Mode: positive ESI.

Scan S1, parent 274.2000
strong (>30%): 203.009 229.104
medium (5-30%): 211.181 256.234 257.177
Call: Tentative composition C14H28NO4+. This scan alone may not settle the call. Some main peaks are unassigned, so the spectrum may be mixed. Retention time: 5.1 min.

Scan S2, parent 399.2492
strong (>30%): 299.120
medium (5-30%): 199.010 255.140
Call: Composition C18H40O7P+; not identified further. This scan alone may not settle the call. Some main peaks are unassigned, so the spectrum may be mixed. Retention time: 5.1 min.

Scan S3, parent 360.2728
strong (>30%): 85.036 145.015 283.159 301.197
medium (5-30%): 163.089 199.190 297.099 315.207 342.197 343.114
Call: Tentative composition C19H38NO5+. This scan alone may not settle the call. Some main peaks are unassigned, so the spectrum may be mixed. Retention time: 5.3 min.

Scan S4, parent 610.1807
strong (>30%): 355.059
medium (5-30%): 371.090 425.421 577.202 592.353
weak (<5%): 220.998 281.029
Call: Likely siloxane background ion. This scan alone may not settle the call. (p = 0.93). Retention time: 5.3 min.

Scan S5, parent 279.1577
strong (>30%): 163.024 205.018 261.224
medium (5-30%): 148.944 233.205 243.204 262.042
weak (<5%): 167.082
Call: Composition C16H23O4+; not identified further. This scan alone may not settle the call. Some main peaks are unassigned, so the spectrum may be mixed. Retention time: 5.3 min.

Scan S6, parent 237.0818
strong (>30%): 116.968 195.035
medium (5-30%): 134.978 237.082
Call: Likely calcium adduct ion: CaC8H21O3S+. (p = 0.93). Retention time: 5.3 min.

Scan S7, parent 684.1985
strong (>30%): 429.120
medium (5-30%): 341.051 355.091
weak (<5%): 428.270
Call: Likely siloxane background ion. This scan alone may not settle the call. (p = 0.93). Retention time: 5.4 min.

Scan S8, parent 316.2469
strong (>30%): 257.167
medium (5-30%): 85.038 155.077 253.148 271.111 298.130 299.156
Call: Composition C17H34NO4+; not identified further. This scan alone may not settle the call. Some main peaks are unassigned, so the spectrum may be mixed. Retention time: 5.5 min.

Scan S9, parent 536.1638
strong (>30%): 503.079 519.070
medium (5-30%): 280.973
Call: Likely siloxane background ion. This scan alone may not settle the call. (p = 0.93). Retention time: 5.7 min.

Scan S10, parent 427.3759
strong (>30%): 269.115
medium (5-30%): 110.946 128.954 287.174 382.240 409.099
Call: Composition C26H51O4+; not identified further. This scan alone may not settle the call. Some main peaks are unassigned, so the spectrum may be mixed. Retention time: 5.9 min.

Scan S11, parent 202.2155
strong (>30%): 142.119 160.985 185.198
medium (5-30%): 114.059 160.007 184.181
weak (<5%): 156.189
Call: Tentative composition C12H28NO+. This scan alone may not settle the call. Some main peaks are unassigned, so the spectrum may be mixed. Retention time: 6.0 min.

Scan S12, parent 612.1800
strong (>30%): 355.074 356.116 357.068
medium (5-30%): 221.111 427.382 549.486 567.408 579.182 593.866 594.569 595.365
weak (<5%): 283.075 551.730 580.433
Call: Likely siloxane background ion. This scan alone may not settle the call. (p = 0.93). Retention time: 6.1 min.

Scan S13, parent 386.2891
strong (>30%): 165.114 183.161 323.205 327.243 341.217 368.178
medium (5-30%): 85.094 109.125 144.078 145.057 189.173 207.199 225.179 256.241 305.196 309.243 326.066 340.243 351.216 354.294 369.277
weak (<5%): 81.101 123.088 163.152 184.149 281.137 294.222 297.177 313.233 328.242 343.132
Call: Tentative composition C21H40NO5+. This scan alone may not settle the call. Retention time: 6.2 min.

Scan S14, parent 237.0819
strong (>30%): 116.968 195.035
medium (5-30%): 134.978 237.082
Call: Likely calcium adduct ion: CaC8H21O3S+. (p = 0.93). Retention time: 6.3 min.

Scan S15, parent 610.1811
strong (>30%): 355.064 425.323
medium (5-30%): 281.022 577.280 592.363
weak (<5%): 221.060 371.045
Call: Likely siloxane background ion. This scan alone may not settle the call. (p = 0.93). Retention time: 6.4 min.

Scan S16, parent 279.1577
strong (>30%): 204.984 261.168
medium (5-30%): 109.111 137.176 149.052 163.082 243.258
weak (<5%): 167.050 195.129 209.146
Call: Composition C16H23O4+; not identified further. This scan alone may not settle the call. Some main peaks are unassigned, so the spectrum may be mixed. Retention time: 6.4 min.

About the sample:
Organism: Mus musculus
Mass spectrometer: LTQ Orbitrap Velos
Method: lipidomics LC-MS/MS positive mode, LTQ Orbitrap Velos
Material: lung
Time: 1 days
Project: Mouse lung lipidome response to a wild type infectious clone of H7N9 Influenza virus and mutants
Keywords: omics, lipidomics, H7N9
